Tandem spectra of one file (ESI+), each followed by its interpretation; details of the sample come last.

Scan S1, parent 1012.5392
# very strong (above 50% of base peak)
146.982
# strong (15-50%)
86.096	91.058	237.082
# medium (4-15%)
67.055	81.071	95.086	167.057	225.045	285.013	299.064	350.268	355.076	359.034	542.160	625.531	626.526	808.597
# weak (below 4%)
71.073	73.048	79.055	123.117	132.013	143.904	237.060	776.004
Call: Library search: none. No confident formula. Small ions: 86.096 C5H12N+, 81.071 C6H9+. Possible markers: 86.096 (leucine or isoleucine immonium). RT 7.3 min.

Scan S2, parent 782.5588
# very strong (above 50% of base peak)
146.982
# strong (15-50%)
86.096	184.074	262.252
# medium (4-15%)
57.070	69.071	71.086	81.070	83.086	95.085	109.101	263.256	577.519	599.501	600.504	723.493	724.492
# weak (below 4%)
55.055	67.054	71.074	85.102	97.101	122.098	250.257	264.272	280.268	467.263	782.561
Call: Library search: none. No confident formula. Small ions: 109.101 C8H13+, 95.085 C7H11+, 86.096 C5H12N+, 83.086 C6H11+, 81.070 C6H9+, 69.071 C5H9+, 57.070 C4H9+. RT 7.3 min.

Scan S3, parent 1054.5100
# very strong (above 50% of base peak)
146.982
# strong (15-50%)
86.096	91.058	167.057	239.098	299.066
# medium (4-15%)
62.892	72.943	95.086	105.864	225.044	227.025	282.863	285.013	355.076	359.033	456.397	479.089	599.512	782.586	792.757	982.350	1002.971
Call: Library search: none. No confident formula. Small ions: 95.086 C7H11+, 86.096 C5H12N+. Possible markers: 86.096 (leucine or isoleucine immonium). RT 7.2 min.

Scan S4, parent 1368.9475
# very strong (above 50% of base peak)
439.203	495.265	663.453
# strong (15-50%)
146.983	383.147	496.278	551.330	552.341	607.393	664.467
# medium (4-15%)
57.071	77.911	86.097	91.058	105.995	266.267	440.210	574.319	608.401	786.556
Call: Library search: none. No confident formula. Small ions: 86.097 C5H12N+, 57.071 C4H9+. RT 7.3 min.

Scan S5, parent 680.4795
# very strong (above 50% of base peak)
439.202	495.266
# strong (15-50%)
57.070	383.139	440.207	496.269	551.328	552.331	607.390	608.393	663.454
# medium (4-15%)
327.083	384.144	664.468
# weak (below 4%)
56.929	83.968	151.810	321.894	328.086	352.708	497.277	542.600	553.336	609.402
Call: [M+NH4]+ of C42H63O4P, probably Tris(2,4-di-tert-butylphenyl)phosphate, CC(C)(C)c1ccc(OP(=O)(Oc2ccc(C(C)(C)C)cc2C(C)(C)C)Oc2ccc(C(C)(C)C)cc2C(C)(C)C)c(C(C)(C)C)c1. Likely class: Organic phosphoric acids and derivatives. RT 7.2 min.
Fragment ions: m/z 663.454 C42H64O4P+ (loss of NH3); m/z 607.390 C38H56O4P+ (loss of C4H11N); m/z 551.328 C34H48O4P+ (loss of C8H19N); m/z 495.266 C30H40O4P+ (loss of C12H27N); m/z 439.202 C26H32O4P+; m/z 383.139 C22H24O4P+; m/z 57.070 C4H9+ from *C(C)(C)C
Structure candidates for C42H63O4P [M+NH4]+, most likely first: Tris(2,4-di-tert-butylphenyl)phosphate, CC(C)(C)c1ccc(OP(=O)(Oc2ccc(C(C)(C)C)cc2C(C)(C)C)Oc2ccc(C(C)(C)C)cc2C(C)(C)C)c(C(C)(C)C)c1: 0.85; not listed: 0.15

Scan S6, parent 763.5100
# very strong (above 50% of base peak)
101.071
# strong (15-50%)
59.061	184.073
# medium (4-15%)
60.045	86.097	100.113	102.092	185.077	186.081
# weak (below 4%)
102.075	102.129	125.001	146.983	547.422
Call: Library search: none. No confident formula. Small ions: 101.071 C4H9N2O+, 60.045 C2H6NO+, 59.061 C2H7N2+. RT 7.3 min.

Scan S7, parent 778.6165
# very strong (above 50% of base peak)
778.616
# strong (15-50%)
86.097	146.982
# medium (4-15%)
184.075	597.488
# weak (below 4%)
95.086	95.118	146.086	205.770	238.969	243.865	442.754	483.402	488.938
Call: The ion is C44H85NNaO8+. Another ion of the same compound would help confirm this. RT 7.2 min.

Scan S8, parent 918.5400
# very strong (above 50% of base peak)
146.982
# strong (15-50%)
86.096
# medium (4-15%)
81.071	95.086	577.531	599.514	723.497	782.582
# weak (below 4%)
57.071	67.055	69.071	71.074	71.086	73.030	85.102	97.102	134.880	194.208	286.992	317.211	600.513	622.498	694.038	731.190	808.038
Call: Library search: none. No confident formula. Small ions: 95.086 C7H11+, 86.096 C5H12N+, 81.071 C6H9+. Possible markers: 86.096 (leucine or isoleucine immonium). RT 7.3 min.

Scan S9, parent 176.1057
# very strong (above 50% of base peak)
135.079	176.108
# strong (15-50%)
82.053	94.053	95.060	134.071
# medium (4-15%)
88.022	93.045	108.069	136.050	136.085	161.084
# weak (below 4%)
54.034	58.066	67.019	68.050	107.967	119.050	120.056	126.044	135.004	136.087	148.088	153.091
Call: Tentative composition C11H14NO+. A better scan would help confirm this. RT 7.2 min.

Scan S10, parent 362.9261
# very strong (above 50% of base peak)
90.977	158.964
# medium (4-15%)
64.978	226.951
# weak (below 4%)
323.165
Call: Likely salt cluster ion: C5H5O10Na6+. RT 7.2 min.

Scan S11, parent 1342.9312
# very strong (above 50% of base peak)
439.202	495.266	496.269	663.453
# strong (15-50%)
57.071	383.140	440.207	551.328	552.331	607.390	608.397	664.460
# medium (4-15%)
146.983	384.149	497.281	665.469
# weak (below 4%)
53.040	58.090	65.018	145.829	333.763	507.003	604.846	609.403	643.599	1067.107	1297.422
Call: Tentative composition C84H130NO8P2+. Another ion of the same compound would help confirm this. RT 7.3 min.

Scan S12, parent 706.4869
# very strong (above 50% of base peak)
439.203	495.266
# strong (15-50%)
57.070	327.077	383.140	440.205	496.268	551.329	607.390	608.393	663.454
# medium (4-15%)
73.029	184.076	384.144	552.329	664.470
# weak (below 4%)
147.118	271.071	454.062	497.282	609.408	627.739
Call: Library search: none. No confident formula. Small ions: 73.029 C3H5O2+, 57.070 C4H9+. RT 7.2 min.

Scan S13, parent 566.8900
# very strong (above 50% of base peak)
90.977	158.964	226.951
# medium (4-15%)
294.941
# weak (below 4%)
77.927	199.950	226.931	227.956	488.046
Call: Reads as inorganic or metal-containing ion. RT 7.1 min.

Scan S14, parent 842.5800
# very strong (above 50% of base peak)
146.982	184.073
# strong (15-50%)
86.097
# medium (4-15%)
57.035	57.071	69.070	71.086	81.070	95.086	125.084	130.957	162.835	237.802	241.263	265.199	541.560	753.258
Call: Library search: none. No confident formula. Small ions: 95.086 C7H11+, 86.097 C5H12N+, 81.070 C6H9+, 71.086 C5H11+, 69.070 C5H9+, 57.071 C4H9+. RT 7.2 min.

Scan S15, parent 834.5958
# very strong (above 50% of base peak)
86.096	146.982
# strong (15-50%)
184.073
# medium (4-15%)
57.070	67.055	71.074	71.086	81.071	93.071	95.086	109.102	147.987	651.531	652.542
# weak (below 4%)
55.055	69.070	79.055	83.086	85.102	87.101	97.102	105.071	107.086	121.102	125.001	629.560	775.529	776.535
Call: Ion C46H86NNaO8P+, likely [M+Na]+ of C46H86NO8P; structure open. RT 7.2 min.
Fragment ions: m/z 146.982 C2H5NaO4P+; m/z 95.086 C7H11+; m/z 93.071 C7H9+; m/z 86.096 C5H12N+; m/z 81.071 C6H9+; m/z 71.086 C5H11+; m/z 67.055 C5H7+; m/z 57.070 C4H9+

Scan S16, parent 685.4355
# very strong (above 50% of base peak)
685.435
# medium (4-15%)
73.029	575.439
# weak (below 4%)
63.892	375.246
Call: The ion is C42H63NaO4P+. Another ion of the same compound would help confirm this. RT 7.2 min.

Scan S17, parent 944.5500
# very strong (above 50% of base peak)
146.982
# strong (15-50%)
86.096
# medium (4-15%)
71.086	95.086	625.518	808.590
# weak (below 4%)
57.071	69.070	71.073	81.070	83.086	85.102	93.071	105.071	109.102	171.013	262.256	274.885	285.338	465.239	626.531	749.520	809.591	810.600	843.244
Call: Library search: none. No confident formula. Small ions: 95.086 C7H11+, 86.096 C5H12N+, 71.086 C5H11+. Possible markers: 86.096 (leucine or isoleucine immonium). RT 7.3 min.

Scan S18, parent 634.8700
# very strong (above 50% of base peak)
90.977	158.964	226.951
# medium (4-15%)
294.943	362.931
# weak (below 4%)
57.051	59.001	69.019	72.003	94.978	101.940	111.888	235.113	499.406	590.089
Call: Reads as inorganic or metal-containing ion. RT 7.1 min.

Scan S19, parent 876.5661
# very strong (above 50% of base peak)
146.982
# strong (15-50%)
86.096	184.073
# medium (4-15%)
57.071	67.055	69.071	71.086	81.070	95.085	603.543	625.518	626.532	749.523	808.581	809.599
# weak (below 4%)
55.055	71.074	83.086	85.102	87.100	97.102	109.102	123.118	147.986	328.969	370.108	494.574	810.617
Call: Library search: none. No confident formula. Small ions: 95.085 C7H11+, 86.096 C5H12N+, 81.070 C6H9+, 69.071 C5H9+. RT 7.1 min.

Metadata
Organism: Homo sapiens
Mass spectrometer: Q Exactive
Preparation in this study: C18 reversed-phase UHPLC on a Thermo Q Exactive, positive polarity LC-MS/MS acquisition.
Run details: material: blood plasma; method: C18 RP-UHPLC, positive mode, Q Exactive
Project: ONR HumanStudy
